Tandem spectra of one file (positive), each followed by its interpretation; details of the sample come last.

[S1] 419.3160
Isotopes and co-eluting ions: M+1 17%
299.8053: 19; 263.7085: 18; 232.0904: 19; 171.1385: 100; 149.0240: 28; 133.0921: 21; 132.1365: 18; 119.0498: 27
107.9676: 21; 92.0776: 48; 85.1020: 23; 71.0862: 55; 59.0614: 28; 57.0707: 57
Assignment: Ion C26H43O4+, likely [M+H]+ of C26H42O4; structure open. Class: Benzene and substituted derivatives. (p = 0.82). Observed at 10.6 min. CE 30.
Assigned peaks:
  57.0707: C4H9+
  71.0862: C5H11+
  85.1020: C6H13+
  119.0498: C8H7O+
  149.0240: C8H5O3+
  171.1385: C10H19O2+
Structure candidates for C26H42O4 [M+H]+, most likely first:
  0.25 Diisononyl phthalate, CC(C)CCCCCCOC(=O)c1ccccc1C(=O)OCCCCCCC(C)C
  0.14 Octyl decyl phthalate, CCCCCCCCCCOC(=O)c1ccccc1C(=O)OCCCCCCCC
  0.11 Maxacalcitol, C=C1C(=CC=C2CCCC3(C)C2CCC3C(C)OCCC(C)(C)O)CC(O)CC1O
  0.07 Dinonyl phthalate, CCCCCCCCCOC(=O)c1ccccc1C(=O)OCCCCCCCCC
  0.03 Bis(3,5,5-trimethylhexyl) phthalate, CC(CCOC(=O)c1ccccc1C(=O)OCCC(C)CC(C)(C)C)CC(C)(C)C
  0.40 something else

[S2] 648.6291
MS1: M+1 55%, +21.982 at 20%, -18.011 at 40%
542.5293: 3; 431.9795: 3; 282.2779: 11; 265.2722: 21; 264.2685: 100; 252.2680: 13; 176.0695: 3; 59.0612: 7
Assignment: Ion formula C42H82NO3+; adduct and structure open. Observed at 10.9 min. CE 30.

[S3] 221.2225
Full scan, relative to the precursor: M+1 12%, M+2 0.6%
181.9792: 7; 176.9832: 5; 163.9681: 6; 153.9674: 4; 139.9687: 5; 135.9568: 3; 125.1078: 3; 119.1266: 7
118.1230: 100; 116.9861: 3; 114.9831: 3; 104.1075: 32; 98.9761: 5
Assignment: Fragments with one fitting formula: 118.1230 C6H16NO+, 104.1075 C5H14NO+. Commonly read as 104.1075 (choline), though other structures fit. Observed at 10.9 min. CE 30.

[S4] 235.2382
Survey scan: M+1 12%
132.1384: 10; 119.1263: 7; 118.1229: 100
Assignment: Ion formula probably C12H31N2O2+. The call may need more than this one scan. (p = 0.67). Observed at 10.8 min. CE 30.
Assigned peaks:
  118.1229: C6H16NO+
  132.1384: C7H18NO+

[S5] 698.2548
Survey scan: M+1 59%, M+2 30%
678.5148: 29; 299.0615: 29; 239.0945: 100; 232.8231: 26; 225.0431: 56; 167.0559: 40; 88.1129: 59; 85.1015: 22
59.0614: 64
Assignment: Fragments with one fitting formula: 88.1129 C5H14N+, 85.1015 C6H13+. Observed at 10.8 min. CE 30.

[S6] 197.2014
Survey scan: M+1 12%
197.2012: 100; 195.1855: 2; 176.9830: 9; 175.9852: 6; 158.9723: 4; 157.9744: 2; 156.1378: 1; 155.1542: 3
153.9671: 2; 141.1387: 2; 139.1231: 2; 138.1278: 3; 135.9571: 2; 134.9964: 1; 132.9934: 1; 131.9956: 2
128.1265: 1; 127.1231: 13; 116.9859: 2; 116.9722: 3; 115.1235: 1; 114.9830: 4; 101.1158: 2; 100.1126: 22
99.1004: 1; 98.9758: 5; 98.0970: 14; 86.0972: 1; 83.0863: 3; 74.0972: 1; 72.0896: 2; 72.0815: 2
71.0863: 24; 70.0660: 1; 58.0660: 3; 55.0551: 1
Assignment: Ion C12H25N2+, likely [M+H]+ of C12H24N2; structure open. (p = 0.80). Observed at 10.8 min. CE 30.
Assigned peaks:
  58.0660: C3H8N+
  71.0863: C5H11+
  72.0815: C4H10N+
  74.0972: C4H12N+
  83.0863: C6H11+
  86.0972: C5H12N+
  98.0970: C6H12N+ loss of C6H13N
  100.1126: C6H14N+ loss of C6H11N
  127.1231: C7H15N2+ loss of C5H10
  138.1278: C9H16N+ loss of C3H9N
  139.1231: C8H15N2+ loss of C4H10
  141.1387: C8H17N2+ loss of C4H8
  155.1542: C9H19N2+ loss of C3H6
  197.2012: C12H25N2+ precursor

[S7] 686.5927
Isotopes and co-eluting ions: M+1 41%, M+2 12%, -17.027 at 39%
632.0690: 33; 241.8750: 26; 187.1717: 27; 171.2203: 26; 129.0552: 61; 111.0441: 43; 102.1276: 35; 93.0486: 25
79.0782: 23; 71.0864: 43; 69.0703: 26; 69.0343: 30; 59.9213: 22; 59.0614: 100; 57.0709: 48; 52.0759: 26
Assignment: Fragments with one fitting formula: 129.0552 C6H9O3+, 111.0441 C6H7O2+, 69.0703 C5H9+, 69.0343 C4H5O+. Observed at 10.6 min. CE 30.

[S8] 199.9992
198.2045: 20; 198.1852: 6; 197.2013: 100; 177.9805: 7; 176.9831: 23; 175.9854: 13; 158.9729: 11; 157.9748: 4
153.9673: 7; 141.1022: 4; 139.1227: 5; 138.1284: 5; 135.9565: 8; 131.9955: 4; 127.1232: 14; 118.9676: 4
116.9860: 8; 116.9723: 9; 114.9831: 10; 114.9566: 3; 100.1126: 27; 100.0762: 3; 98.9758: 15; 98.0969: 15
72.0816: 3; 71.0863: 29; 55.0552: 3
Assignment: No confident match or formula. The spectrum may be mixed. Observed at 10.7 min. CE 30.

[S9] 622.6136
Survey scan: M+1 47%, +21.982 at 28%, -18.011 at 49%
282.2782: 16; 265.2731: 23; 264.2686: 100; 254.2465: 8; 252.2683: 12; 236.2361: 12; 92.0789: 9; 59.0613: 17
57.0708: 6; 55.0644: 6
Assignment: Ion formula probably C40H80NO3+. Another ion of the same compound would help confirm this. Observed at 10.9 min. CE 30.

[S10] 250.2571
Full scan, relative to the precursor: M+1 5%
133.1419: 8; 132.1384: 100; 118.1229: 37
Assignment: Unassigned. Observed at 11.0 min. CE 30.

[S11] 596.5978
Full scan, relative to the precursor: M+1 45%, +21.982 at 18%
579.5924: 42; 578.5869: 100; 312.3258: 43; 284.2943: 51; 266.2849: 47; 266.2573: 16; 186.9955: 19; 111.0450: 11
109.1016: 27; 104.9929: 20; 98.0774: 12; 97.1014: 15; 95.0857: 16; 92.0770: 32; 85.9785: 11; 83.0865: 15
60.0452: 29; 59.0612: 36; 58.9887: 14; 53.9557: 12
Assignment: Ion formula probably C38H78NO3+. The call may need more than this one scan. Observed at 10.7 min. CE 30.

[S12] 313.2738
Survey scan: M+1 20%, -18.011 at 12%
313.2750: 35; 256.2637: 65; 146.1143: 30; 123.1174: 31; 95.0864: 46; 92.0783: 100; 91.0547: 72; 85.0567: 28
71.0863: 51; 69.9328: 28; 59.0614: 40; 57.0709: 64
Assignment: Ion formula probably C19H37O3+. Observed at 10.8 min. CE 30.

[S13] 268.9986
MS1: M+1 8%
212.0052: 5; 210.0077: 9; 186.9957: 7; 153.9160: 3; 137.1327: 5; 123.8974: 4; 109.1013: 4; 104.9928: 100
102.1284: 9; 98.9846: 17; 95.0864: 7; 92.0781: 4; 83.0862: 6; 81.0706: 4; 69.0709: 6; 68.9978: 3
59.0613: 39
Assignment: Reads as salt cluster ion (C6H9O6Na4+). (p = 0.97). Observed at 10.7 min. CE 30.

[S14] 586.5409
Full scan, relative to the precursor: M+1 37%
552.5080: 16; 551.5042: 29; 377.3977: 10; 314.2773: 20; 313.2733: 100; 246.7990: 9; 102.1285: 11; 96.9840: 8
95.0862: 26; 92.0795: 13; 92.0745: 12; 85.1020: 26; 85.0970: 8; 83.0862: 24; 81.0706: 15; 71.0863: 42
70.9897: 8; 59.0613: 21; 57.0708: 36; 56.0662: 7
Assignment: Ion formula probably C35H72NO5+. The call may need more than this one scan. (p = 0.73). Observed at 10.6 min. CE 30.
Assigned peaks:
  57.0708: C4H9+
  71.0863: C5H11+
  81.0706: C6H9+
  83.0862: C6H11+
  85.1020: C6H13+
  95.0862: C7H11+
  551.5042: C35H67O4+ loss of H2O + NH3

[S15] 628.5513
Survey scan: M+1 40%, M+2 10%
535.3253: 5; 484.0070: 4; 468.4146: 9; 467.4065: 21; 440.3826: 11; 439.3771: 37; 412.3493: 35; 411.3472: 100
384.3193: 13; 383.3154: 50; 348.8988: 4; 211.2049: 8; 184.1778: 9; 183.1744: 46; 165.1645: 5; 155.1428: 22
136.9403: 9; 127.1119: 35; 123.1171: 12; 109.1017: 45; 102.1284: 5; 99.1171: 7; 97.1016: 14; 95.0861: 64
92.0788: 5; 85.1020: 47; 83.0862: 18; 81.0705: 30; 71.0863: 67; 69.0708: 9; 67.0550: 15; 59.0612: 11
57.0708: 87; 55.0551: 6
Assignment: Ion formula C37H74NO6+; adduct and structure open. Class: Glycerolipids. (p = 1.00). Observed at 10.7 min. CE 30.
Assigned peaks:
  55.0551: C4H7+
  57.0708: C4H9+
  67.0550: C5H7+
  69.0708: C5H9+
  71.0863: C5H11+
  81.0705: C6H9+
  83.0862: C6H11+
  85.1020: C6H13+
  95.0861: C7H11+
  97.1016: C7H13+
  99.1171: C7H15+
  109.1017: C8H13+
  123.1171: C9H15+
  127.1119: C8H15O+
  155.1428: C10H19O+
  165.1645: C12H21+
  183.1744: C12H23O+

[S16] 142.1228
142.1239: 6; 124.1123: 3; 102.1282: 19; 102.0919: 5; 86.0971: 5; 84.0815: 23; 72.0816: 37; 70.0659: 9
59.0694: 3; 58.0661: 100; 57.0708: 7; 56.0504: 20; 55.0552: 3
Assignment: Ion C8H16NO+, likely [M+H]+ of C8H15NO; structure open. (p = 0.80) The spectrum may be mixed. Observed at 10.8 min. CE 30.
Assigned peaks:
  56.0504: C3H6N+ loss of C5H10O
  57.0708: C4H9+ loss of C4H7NO
  58.0661: C3H8N+ loss of C5H8O
  70.0659: C4H8N+ loss of C4H8O
  72.0816: C4H10N+ loss of C4H6O
  84.0815: C5H10N+ loss of C3H6O
  86.0971: C5H12N+ loss of C3H4O
  102.0919: C5H12NO+ loss of C3H4
  142.1239: C8H16NO+ precursor

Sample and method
Source: Homo sapiens
MS platform: Thermo Q Exactive Orbitrap
Sample metadata: material: cultured cells; genotype: IFITM3 overexpression; strain: K562; chromatography: Reversed phase; ACQUITY UPLC HSS T3 (150 x 2.1mm,1.8um); group: K562 Oe-IFITM3
Dataset: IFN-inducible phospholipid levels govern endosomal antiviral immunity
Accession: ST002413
